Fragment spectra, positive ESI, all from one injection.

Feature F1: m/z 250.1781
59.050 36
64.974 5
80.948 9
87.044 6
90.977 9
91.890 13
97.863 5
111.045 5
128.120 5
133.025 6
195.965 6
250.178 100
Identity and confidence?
Ion formula C13H25NNaO2+; adduct and structure open. This ion alone may not settle the call. Retention time: 4.1 min.

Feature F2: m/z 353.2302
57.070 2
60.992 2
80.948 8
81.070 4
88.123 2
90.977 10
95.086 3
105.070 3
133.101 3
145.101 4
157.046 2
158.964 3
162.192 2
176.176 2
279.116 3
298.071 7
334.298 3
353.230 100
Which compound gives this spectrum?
Best ion formula, uncertain: C18H34NaO5+. This scan alone may not settle the call. Retention time: 4.1 min.

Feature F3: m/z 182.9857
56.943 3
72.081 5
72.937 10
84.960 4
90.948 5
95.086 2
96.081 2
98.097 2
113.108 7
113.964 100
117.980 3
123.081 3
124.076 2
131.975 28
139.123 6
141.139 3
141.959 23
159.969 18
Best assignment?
Reads as inorganic or metal-containing ion. Confidence 0.80. Retention time: 3.9 min.

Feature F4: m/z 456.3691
81.070 9 C6H9+
95.086 15 C7H11+
111.081 12 C7H11O+
129.091 38 C7H13O2+
145.102 11 C11H13+
147.117 8 C11H15+
201.165 8 C15H21+
213.164 8 C16H21+
215.180 8 C16H23+
227.180 10 C17H23+
253.196 14
323.275 10 C24H35+
349.290 11
367.301 18 C26H39O+ (loss of H11NO4)
385.311 100 C26H41O2+ (loss of H9NO3)
386.314 35
403.321 32 C26H43O3+ (loss of 2 H2O + NH3)
404.326 10
Identity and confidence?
[M+NH4]+ of C26H46O5; a weak lead is CC(O)C(O)CCC(C)C1CCC2C3C(O)CC4CC(O)CCC4(C)C3CC(O)C12C or something close to it. Class: Steroids and steroid derivatives. Confidence 0.52. Retention time: 4.1 min.
Possible structures for C26H46O5 [M+NH4]+ (probability): CC(O)C(O)CCC(C)C1CCC2C3C(O)CC4CC(O)CCC4(C)C3CC(O)C12C 22%; CC(CCC(O)CCO)C1CCC2C3C(O)CC4CC(O)CCC4(C)C3CC(O)C12C 13%; something else 65%

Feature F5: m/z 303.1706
83.086 5 C6H11+
84.081 7 C5H10N+
86.097 30 C5H12N+
90.977 42
95.086 8 C7H11+
112.076 10 C6H10NO+
123.044 9 C7H7O2+
123.081 8 C8H11O+
124.076 12 C7H10NO+
148.076 10 C9H10NO+
166.087 22 C9H12NO2+
180.102 64 C10H14NO2+
180.139 6 C11H18NO+
230.141 7
243.149 94 C15H19N2O+ (loss of C2H4O2)
244.153 16
249.185 8
303.170 100 C17H23N2O3+ precursor
Which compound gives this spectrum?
Likely formula C17H22N2O3 ([M+H]+, ion C17H23N2O3+). Confidence 0.87. Retention time: 4.0 min.
Possible structures for C17H22N2O3 [M+H]+ (probability): CCC1=C(C)C(=O)NC1=Cc1[nH]c(C)c(CCC(=O)O)c1C 29%; something else 71%

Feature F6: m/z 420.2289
80.948 4
90.977 2
124.076 3
130.066 33 C9H8N+
131.069 4
164.071 3
166.086 66 C9H12NO2+
167.090 7
180.102 22 C10H14NO2+
181.106 3
216.924 2
280.122 2
291.171 11 C16H23N2O3+
292.175 3
295.144 100 C18H19N2O2+
296.148 21
303.171 7 C17H23N2O3+
385.311 2
Identity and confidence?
Best ion formula, uncertain: C25H30N3O3+. Confidence 0.61. Retention time: 4.2 min.

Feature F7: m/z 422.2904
90.977 9
91.890 10
95.086 12 C7H11+
124.040 18
145.102 10 C11H13+
159.117 12 C12H15+
227.144 18 C16H19O+
243.138 37
245.154 12 C16H21O2+
323.238 18 C23H31O+ (loss of CH9NO4)
351.232 34 C24H31O2+ (loss of H9NO3)
353.248 22
369.243 100 C24H33O3+ (loss of 2 H2O + NH3)
370.247 37
387.254 54 C24H35O4+ (loss of H2O + NH3)
388.256 21
405.264 24 C24H37O5+ (loss of NH3)
422.291 11 C24H40NO5+ precursor
Annotation?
Likely formula C24H36O5 ([M+NH4]+, ion C24H40NO5+). Confidence 0.90. Retention time: 4.1 min.
Possible structures for C24H36O5 [M+NH4]+ (probability): 3a-7,12-diketo-cholanic-acid, CC(CCC(=O)O)C1CCC2C3C(=O)CC4CC(O)CCC4(C)C3CC(=O)C12C 26%; 3alpha,12alpha-Dihydroxy-6-oxo-5beta-chol-7-en-24-oic Acid, CC(CCC(=O)O)C1CCC2C3=CC(=O)C4CC(O)CCC4(C)C3CC(O)C21C 9%; something else 65%

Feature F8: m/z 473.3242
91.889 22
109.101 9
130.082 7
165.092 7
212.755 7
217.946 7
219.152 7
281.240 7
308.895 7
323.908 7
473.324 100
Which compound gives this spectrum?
Ion formula C27H46NaO5+; adduct and structure open. This ion alone may not settle the call. Retention time: 4.1 min.

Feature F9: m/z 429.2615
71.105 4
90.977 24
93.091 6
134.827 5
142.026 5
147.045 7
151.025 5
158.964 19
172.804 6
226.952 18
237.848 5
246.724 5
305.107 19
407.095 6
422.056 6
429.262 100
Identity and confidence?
Best ion formula, uncertain: C24H38NaO5+. This scan alone may not settle the call. Retention time: 4.0 min.

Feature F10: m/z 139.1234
56.965 4
70.065 6 C4H8N+ (loss of C4H7N)
74.097 12 C4H12N+ (loss of C4H3N)
81.034 2
96.081 2 C6H10N+ (loss of C2H5N)
97.076 4 C5H9N2+ (loss of C3H6)
98.060 3
98.097 11 C6H12N+ (loss of C2H3N)
111.092 6 C6H11N2+ (loss of C2H4)
111.969 3
112.076 1
113.964 4
116.972 3
122.060 2
124.112 3
125.108 2 C7H13N2+ (loss of CH2)
126.055 2
139.123 100 C8H15N2+ precursor
Identity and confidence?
Best ion formula, uncertain: C8H15N2+. The call may need more than this one scan. Confidence 0.73. Retention time: 4.0 min.

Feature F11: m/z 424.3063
90.977 14
209.133 9 C16H17+
220.935 8
225.164 10 C17H21+
235.148 14
245.154 21
253.159 21
271.169 29
272.173 8
297.186 9
317.226 18
335.237 55 C24H31O+ (loss of H11NO4)
336.241 13
353.248 100 C24H33O2+ (loss of H9NO3)
354.251 29
371.258 42 C24H35O3+ (loss of 2 H2O + NH3)
372.261 10
389.269 32 C24H37O4+ (loss of H2O + NH3)
Best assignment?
Tentatively 7-Ketodeoxycholic acid, CC(CCC(=O)O)C1CCC2C3C(=O)CC4CC(O)CCC4(C)C3CC(O)C12C (C24H38O5, [M+NH4]+). Confidence 0.66. Retention time: 4.0 min.
Possible structures for C24H38O5 [M+NH4]+ (probability): 7-Ketodeoxycholic acid, CC(CCC(=O)O)C1CCC2C3C(=O)CC4CC(O)CCC4(C)C3CC(O)C12C 66%; something else 34%

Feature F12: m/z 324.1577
65.061 2
81.958 2
86.096 16 C5H12N+
97.021 2
236.893 3
289.180 3
303.143 3
324.157 100 C18H23NNaO3+ precursor
Annotation?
Tentatively Dihydrocodeine, COc1ccc2c3c1OC1C(O)CCC4C(C2)N(C)CCC341 (C18H23NO3, [M+Na]+). Confidence 0.56. Retention time: 4.0 min.
Possible structures for C18H23NO3 [M+Na]+ (probability): Dihydrocodeine, COc1ccc2c3c1OC1C(O)CCC4C(C2)N(C)CCC341 56%; something else 44%

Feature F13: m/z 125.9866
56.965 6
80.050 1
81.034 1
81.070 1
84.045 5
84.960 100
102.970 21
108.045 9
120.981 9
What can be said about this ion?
Likely calcium adduct ion: CaC3H4NO2+. Confidence 0.65. Retention time: 4.0 min.

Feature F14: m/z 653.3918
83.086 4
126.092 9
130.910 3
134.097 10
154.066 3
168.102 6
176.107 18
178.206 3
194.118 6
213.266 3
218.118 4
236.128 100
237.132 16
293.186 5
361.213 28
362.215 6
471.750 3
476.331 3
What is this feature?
Small ions: 134.097 C9H12N+, 126.092 C7H12NO+. Retention time: 4.2 min.

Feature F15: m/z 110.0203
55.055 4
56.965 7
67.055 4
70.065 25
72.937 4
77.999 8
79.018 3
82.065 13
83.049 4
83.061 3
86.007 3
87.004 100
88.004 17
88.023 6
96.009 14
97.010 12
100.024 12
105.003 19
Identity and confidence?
Likely magnesium adduct ion: MgC2H4N3O+. Confidence 0.91. Retention time: 4.2 min.

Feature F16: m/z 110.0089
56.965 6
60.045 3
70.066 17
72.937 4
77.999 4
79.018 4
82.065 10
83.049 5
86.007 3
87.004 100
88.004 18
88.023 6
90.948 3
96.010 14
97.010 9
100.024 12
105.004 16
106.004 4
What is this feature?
Likely magnesium adduct ion: MgC3H4NO2+. Confidence 0.94. Retention time: 4.1 min.

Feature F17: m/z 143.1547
72.081 41 C4H10N+ (loss of C4H9N)
79.018 7
84.960 37
85.076 10 C4H9N2+ (loss of C4H10)
86.097 6 C5H12N+ (loss of C3H7N)
98.060 5
98.097 10 C6H12N+ (loss of C2H7N)
100.112 96 C6H14N+ (loss of C2H5N)
101.115 5
102.970 6
103.956 6
113.108 6 C6H13N2+ (loss of C2H6)
114.115 100
115.119 8
120.024 10
121.966 22
122.020 4
143.155 24 C8H19N2+ precursor
Best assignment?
Likely formula C8H18N2 ([M+H]+, ion C8H19N2+). Confidence 0.74. Retention time: 4.1 min.

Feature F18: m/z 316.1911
57.070 4 C4H9+
62.948 4
72.081 12 C4H10N+
90.977 4
95.086 5 C7H11+
97.065 6 C6H9O+
98.060 7 C5H8NO+
119.086 4 C9H11+
143.060 4
173.134 5 C13H17+
177.092 6 C11H13O2+
188.071 4 C11H10NO2+
199.158 5
218.932 5
247.194 4 C16H25NO+•
256.264 12
269.118 8
316.191 100 C19H26NO3+ precursor
Which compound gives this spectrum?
Likely formula C19H25NO3 ([M+H]+, ion C19H26NO3+). This scan alone may not settle the call. Confidence 0.74. Retention time: 4.2 min.

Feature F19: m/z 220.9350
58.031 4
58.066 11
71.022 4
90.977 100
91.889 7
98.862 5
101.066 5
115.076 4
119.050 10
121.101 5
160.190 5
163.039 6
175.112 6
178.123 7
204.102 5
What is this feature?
Reads as inorganic or metal-containing ion. This scan alone may not settle the call. Confidence 0.78. Retention time: 4.2 min.

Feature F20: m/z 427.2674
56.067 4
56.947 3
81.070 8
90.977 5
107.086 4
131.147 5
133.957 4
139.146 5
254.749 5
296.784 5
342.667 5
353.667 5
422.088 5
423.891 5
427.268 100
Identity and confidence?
Ion formula C21H40NaO7+; adduct and structure open. This ion alone may not settle the call. Retention time: 4.1 min.

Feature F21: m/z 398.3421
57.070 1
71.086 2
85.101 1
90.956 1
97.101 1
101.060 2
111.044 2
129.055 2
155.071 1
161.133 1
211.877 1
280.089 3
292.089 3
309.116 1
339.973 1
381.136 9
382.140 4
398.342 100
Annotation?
Best ion formula, uncertain: C27H44NO+. This scan alone may not settle the call. Retention time: 4.0 min.

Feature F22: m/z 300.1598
69.070 23 C5H9+
84.081 15 C5H10N+
86.097 36 C5H12N+
112.076 100 C6H10NO+
113.079 6
123.044 15 C7H7O2+
131.050 11 C9H7O+
141.070 18 C11H9+
149.060 11 C9H9O2+
164.107 10 C10H14NO+
169.065 62 C12H9O+
170.068 8
173.060 12 C11H9O2+
187.076 23 C12H11O2+
197.060 24 C13H9O2+
215.071 100 C13H11O3+ (loss of C5H11N)
216.074 14
300.160 44 C18H22NO3+ precursor
Which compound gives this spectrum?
Tentatively O=C(C=CC=CC=Cc1ccc(O)c(O)c1)N1CCCCC1 (C18H21NO3, [M+H]+). Confidence 0.56. Retention time: 4.0 min.
Possible structures for C18H21NO3 [M+H]+ (probability): O=C(C=CC=CC=Cc1ccc(O)c(O)c1)N1CCCCC1 56%; something else 44%

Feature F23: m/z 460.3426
91.889 8
93.070 18 C7H9+
95.049 15 C6H7O+
100.028 5
119.118 6
124.112 100 C8H14N+
125.116 7
142.123 64 C8H16NO+
178.909 6
214.850 6
214.930 6
238.144 12 C13H20NO3+
243.208 6
270.705 6
339.316 6
343.157 6
392.236 6
460.342 62 C28H46NO4+ precursor
Best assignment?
Best ion formula, uncertain: C28H46NO4+. This ion alone may not settle the call. Confidence 0.53. Retention time: 4.1 min.

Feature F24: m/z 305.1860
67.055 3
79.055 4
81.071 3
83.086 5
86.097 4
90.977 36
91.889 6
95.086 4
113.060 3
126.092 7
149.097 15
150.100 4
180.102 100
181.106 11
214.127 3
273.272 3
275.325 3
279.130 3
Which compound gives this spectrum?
Small ions: 149.097 C10H13O+, 126.092 C7H12NO+, 83.086 C6H11+. Retention time: 4.2 min.

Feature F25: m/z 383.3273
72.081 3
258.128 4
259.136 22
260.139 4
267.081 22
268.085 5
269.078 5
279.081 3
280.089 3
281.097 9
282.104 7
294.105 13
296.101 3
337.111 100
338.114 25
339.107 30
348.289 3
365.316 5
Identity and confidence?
Ion formula C22H43N2O3+; adduct and structure open. This scan alone may not settle the call. Much of the strong signal is not assigned to this ion. Retention time: 3.9 min.

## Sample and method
Source: Homo sapiens
Instrument: Q Exactive
Preparation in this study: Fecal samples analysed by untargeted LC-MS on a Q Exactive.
Clinical group: inflammatory bowel disease
Material: feces
Dataset: IBD Stool Samples Metabolomics
Keywords: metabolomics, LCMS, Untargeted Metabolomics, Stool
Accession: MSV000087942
